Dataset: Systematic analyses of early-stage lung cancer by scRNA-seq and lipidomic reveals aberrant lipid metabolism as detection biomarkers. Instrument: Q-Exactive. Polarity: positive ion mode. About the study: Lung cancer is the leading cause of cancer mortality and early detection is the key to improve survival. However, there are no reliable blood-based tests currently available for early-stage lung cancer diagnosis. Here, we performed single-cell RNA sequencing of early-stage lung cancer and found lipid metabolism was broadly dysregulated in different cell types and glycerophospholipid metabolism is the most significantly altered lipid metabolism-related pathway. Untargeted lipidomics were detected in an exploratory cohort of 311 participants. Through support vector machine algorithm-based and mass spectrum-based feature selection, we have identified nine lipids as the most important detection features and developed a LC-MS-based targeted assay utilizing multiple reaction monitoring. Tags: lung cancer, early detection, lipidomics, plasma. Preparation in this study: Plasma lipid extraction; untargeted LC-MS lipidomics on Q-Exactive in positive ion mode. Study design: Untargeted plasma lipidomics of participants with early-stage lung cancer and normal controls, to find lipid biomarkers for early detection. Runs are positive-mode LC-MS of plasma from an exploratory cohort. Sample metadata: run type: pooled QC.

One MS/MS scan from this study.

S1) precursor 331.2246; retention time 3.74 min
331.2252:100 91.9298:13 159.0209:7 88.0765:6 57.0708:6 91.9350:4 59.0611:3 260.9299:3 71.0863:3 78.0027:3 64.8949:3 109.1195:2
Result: Fragments with one fitting formula: 88.0765 C4H10NO+, 71.0863 C5H11+, 59.0611 C2H7N2+, 57.0708 C4H9+.
